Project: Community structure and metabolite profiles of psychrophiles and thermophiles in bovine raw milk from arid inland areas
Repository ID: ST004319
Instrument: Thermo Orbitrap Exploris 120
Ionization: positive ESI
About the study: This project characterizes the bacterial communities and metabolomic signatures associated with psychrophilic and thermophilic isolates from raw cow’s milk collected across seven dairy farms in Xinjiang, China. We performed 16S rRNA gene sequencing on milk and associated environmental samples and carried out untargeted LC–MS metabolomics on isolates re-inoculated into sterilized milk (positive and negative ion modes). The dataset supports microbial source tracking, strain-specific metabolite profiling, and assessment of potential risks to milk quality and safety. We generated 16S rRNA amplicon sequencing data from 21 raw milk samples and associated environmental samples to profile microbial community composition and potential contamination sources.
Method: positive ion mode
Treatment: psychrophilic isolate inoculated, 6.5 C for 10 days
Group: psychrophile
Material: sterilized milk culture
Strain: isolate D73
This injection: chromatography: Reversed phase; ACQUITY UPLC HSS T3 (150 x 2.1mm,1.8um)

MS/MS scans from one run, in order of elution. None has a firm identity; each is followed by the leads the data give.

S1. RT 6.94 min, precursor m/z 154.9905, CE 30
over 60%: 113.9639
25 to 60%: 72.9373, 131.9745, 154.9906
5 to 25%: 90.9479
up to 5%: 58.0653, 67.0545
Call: Reads as inorganic or metal-containing ion. Confidence 0.80.

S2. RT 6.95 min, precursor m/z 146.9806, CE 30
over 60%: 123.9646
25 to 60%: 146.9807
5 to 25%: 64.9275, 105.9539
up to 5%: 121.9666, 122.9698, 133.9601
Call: Likely magnesium adduct ion: MgC2H4N2O2Cl+. Confidence 0.69.

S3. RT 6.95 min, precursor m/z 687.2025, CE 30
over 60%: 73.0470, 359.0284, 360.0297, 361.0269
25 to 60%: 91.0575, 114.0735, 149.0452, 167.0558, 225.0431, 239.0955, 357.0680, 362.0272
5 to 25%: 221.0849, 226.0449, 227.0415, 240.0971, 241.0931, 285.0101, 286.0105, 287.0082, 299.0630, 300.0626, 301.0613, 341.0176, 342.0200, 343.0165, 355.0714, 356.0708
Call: Reads as siloxane background ion. Confidence 0.95. The spectrum may be mixed.

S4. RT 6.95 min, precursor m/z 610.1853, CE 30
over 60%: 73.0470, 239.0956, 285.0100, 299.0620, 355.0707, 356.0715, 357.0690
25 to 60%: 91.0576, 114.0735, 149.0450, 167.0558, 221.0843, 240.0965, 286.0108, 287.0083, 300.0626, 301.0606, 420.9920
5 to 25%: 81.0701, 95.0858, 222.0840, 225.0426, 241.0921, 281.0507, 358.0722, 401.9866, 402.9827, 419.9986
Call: Small ions: 149.0450 C5H9O5+, 95.0858 C7H11+, 81.0701 C6H9+.

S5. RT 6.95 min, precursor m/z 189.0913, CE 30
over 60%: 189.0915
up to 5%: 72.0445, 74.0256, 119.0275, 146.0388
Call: Ion formula probably C12H13O2+.

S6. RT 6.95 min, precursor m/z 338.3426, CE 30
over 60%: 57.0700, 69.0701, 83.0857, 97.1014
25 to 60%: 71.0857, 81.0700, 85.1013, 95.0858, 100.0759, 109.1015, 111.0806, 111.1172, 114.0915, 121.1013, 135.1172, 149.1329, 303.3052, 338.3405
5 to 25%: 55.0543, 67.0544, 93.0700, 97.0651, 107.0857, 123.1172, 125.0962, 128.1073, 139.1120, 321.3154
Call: C22H44NO+; most likely C22H43NO as [M+H]+. No structure assigned. Class: Fatty Acyls. Confidence 0.94.
Annotated peaks: 55.0543 C4H7+; 57.0700 C4H9+; 67.0544 C5H7+; 69.0701 C5H9+; 71.0857 C5H11+; 81.0700 C6H9+; 83.0857 C6H11+; 85.1013 C6H13+; 93.0700 C7H9+; 95.0858 C7H11+; 97.0651 C6H9O+; 97.1014 C7H13+; 100.0759 C5H10NO+; 107.0857 C8H11+; 109.1015 C8H13+; 111.0806 C7H11O+; 111.1172 C8H15+; 114.0915 C6H12NO+; 121.1013 C9H13+; 123.1172 C9H15+; 125.0962 C8H13O+; 128.1073 C7H14NO+; 135.1172 C10H15+; 139.1120 C9H15O+; 149.1329 C11H17+; 303.3052 C22H39+; 321.3154 C22H41O+; 338.3405 precursor

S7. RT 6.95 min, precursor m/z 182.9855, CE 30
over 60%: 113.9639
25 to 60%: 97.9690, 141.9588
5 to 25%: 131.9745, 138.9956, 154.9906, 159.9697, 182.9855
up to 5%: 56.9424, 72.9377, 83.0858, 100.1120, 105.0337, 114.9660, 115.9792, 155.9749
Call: Reads as inorganic or metal-containing ion. Confidence 0.80.

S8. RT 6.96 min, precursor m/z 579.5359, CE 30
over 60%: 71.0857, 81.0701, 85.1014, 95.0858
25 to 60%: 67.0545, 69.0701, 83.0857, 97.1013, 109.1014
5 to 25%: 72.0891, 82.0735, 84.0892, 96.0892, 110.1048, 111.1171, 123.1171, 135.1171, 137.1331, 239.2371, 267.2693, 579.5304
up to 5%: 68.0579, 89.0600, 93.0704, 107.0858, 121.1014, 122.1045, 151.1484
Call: C37H71O4+; most likely C37H72O5 as [M+H-H2O]+. No structure assigned. Class: Glycerolipids. Confidence 0.84.
Annotated peaks: 67.0545 C5H7+; 69.0701 C5H9+; 71.0857 C5H11+; 81.0701 C6H9+; 83.0857 C6H11+; 85.1014 C6H13+; 95.0858 C7H11+; 97.1013 C7H13+; 109.1014 C8H13+; 111.1171 C8H15+; 121.1014 C9H13+; 123.1171 C9H15+; 135.1171 C10H15+; 137.1331 C10H17+; 151.1484 C11H19+; 239.2371 C16H31O+; 267.2693 C18H35O+; 579.5304 precursor

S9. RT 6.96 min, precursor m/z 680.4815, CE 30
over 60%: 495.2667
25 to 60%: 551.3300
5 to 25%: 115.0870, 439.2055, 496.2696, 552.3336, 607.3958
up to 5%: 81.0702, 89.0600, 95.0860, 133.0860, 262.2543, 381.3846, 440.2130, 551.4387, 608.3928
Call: [M+NH4]+ of C42H63O4P; a weak lead is Tris(2,4-di-tert-butylphenyl)phosphate, CC(C)(C)c1ccc(OP(=O)(Oc2ccc(C(C)(C)C)cc2C(C)(C)C)Oc2ccc(C(C)(C)C)cc2C(C)(C)C)c(C(C)(C)C)c1 or something close to it. Confidence 0.64.
Annotated peaks: 95.0860 C7H11+; 262.2543 C18H32N+; 495.2667 C30H40O4P+; 551.3300 C34H48O4P+
Structure candidates for C42H63O4P [M+NH4]+, most likely first: Tris(2,4-di-tert-butylphenyl)phosphate, CC(C)(C)c1ccc(OP(=O)(Oc2ccc(C(C)(C)C)cc2C(C)(C)C)Oc2ccc(C(C)(C)C)cc2C(C)(C)C)c(C(C)(C)C)c1: 43%; tris(3,5-ditert-butylphenyl) phosphate, CC(C)(C)c1cc(OP(=O)(Oc2cc(C(C)(C)C)cc(C(C)(C)C)c2)Oc2cc(C(C)(C)C)cc(C(C)(C)C)c2)cc(C(C)(C)C)c1: 5%; not listed: 52%

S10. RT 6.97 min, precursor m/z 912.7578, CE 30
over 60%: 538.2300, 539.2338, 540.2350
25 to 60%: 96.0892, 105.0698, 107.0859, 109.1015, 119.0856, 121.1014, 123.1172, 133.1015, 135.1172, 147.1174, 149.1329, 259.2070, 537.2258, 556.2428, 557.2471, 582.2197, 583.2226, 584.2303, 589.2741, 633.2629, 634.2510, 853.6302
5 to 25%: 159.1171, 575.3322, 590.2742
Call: The ion is C57H100NO7+. The selected precursor is its M+2 isotope peak.

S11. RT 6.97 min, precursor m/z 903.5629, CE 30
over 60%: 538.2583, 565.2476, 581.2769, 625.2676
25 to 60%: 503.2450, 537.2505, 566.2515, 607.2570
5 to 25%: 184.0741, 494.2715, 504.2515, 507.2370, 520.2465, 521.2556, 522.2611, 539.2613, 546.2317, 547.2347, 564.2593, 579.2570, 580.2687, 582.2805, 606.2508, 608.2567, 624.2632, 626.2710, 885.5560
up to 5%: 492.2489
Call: [M+H]+ of C55H74N4O7; a weak lead is C=Cc1c(C)c2cc3nc(c4c5nc(cc6[nH]c(cc1[nH]2)c(C)c6CC)C(C)=C5C(=O)OC4(O)C(=O)OC)C(CCC(=O)OCC=C(C)CCCC(C)CCCC(C)CCCC(C)C)C3C or something close to it. Confidence 0.60.
Annotated peaks: 492.2489 C28H34N3O5+; 537.2505 C32H33N4O4+; 547.2347 C33H31N4O4+; 564.2593 C30H36N4O7+•; 565.2476 C35H35NO6+•; 581.2769 C34H37N4O5+; 606.2508 C37H36NO7+; 607.2570 C35H35N4O6+; 625.2676 C35H37N4O7+; 885.5560 C55H73N4O6+
Structure candidates for C55H74N4O7 [M+H]+, most likely first: C=Cc1c(C)c2cc3nc(c4c5nc(cc6[nH]c(cc1[nH]2)c(C)c6CC)C(C)=C5C(=O)OC4(O)C(=O)OC)C(CCC(=O)OCC=C(C)CCCC(C)CCCC(C)CCCC(C)C)C3C: 60%; not listed: 40%

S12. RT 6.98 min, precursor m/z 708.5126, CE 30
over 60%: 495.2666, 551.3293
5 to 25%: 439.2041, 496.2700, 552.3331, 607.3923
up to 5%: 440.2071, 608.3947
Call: Candidate ion formulas, none certain: C44H71NO4P+ (70% of fragment height).

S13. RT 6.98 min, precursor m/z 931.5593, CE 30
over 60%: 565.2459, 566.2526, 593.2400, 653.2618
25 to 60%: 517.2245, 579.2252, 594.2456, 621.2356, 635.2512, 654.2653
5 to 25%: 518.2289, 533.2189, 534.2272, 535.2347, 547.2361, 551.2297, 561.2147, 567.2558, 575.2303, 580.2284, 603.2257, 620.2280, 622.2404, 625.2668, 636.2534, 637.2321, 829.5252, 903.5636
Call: Ion formula probably C56H75N4O8+. Confidence 0.54.
Annotated peaks: 551.2297 C32H31N4O5+; 561.2147 C33H29N4O5+; 565.2459 C33H33N4O5+; 566.2526 C33H34N4O5+•; 575.2303 C34H31N4O5+; 579.2252 C33H31N4O6+; 593.2400 C34H33N4O6+; 603.2257 C35H31N4O6+; 620.2280 C37H34NO8+; 621.2356 C35H33N4O7+; 625.2668 C35H37N4O7+; 635.2512 C36H35N4O7+; 637.2321 C35H33N4O8+; 653.2618 C36H37N4O8+; 903.5636 C55H75N4O7+
Structure candidates for C56H74N4O8 [M+H]+, most likely first: C=CC1=C(C)C2=NC1=CC1=NC(=C(CC)C1=CO)C=C1N=C3C(=C1C)C(=O)OC(OC)(C(=O)OC)C3=C1NC(=C2)C(C)C1CCC(=O)OCC=C(C)CCCC(C)CCCC(C)CCCC(C)C: 16%; C=CC1=C(C)C2=NC1=CC1=NC(=C(CC)C1=CO)C=C1N=C(C(C(=O)OC)=C1C)C(C(=O)C(=O)OC)=C1NC(=C2)C(C)C1CCC(=O)OCC=C(C)CCCC(C)CCCC(C)CCCC(C)C: 13%; not listed: 71%

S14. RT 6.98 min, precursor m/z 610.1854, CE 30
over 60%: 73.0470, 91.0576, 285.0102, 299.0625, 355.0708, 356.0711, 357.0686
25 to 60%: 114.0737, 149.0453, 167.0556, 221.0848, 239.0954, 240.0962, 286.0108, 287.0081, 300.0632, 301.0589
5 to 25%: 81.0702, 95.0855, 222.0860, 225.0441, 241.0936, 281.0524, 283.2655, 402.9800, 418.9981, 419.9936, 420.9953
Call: Small ions: 95.0855 C7H11+, 81.0702 C6H9+.

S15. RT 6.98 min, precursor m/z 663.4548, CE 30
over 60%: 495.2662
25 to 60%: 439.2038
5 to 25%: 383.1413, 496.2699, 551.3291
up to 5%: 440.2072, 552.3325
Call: Likely Tris(2,4-di-tert-butylphenyl)phosphate, CC(C)(C)c1ccc(OP(=O)(Oc2ccc(C(C)(C)C)cc2C(C)(C)C)Oc2ccc(C(C)(C)C)cc2C(C)(C)C)c(C(C)(C)C)c1 (C42H63O4P, [M+H]+). Class: Organic phosphoric acids and derivatives. Confidence 0.83.
Annotated peaks: 383.1413 C22H24O4P+; 439.2038 C26H32O4P+; 495.2662 C30H40O4P+; 551.3291 C34H48O4P+
Structure candidates for C42H63O4P [M+H]+, most likely first: Tris(2,4-di-tert-butylphenyl)phosphate, CC(C)(C)c1ccc(OP(=O)(Oc2ccc(C(C)(C)C)cc2C(C)(C)C)Oc2ccc(C(C)(C)C)cc2C(C)(C)C)c(C(C)(C)C)c1: 83%; not listed: 17%

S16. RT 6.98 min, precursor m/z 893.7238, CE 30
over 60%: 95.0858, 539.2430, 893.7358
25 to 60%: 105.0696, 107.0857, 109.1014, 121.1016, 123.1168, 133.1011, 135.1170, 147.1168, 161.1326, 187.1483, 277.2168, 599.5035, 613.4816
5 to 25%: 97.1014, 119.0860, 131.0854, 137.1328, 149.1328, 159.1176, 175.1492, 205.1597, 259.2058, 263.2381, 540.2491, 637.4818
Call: Ion formula probably C57H97O7+. Another ion of the same compound would help confirm this. Confidence 0.73.
Annotated peaks: 95.0858 C7H11+; 97.1014 C7H13+; 105.0696 C8H9+; 107.0857 C8H11+; 109.1014 C8H13+; 119.0860 C9H11+; 121.1016 C9H13+; 123.1168 C9H15+; 131.0854 C10H11+; 133.1011 C10H13+; 135.1170 C10H15+; 137.1328 C10H17+; 147.1168 C11H15+; 149.1328 C11H17+; 159.1176 C12H15+; 161.1326 C12H17+; 175.1492 C13H19+; 187.1483 C14H19+; 205.1597 C14H21O+; 259.2058 C18H27O+; 263.2381 C18H31O+; 277.2168 C18H29O2+; 599.5035 C39H67O4+

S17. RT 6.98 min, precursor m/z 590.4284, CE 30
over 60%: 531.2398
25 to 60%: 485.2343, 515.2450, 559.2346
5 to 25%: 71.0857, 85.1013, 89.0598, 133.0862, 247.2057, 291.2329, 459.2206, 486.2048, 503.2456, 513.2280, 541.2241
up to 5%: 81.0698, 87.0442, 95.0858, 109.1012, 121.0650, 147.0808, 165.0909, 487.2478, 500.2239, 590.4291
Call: The ion is C31H60NO9+. A better scan would help confirm this. Much of the strong signal is not assigned to this ion.

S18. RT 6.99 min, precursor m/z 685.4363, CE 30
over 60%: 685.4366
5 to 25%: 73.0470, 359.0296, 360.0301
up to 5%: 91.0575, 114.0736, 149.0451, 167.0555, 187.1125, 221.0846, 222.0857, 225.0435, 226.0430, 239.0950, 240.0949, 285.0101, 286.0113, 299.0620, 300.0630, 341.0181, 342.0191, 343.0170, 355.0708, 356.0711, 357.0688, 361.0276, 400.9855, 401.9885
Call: Reads as siloxane background ion. Confidence 0.95. The spectrum may be mixed.

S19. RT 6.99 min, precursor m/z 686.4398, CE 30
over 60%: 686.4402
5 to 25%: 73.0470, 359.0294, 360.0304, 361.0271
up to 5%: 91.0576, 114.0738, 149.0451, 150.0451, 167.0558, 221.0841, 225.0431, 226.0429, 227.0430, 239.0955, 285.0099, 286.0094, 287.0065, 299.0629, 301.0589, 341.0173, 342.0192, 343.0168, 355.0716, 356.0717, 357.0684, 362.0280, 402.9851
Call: Reads as siloxane background ion. Confidence 0.95. The spectrum may be mixed.
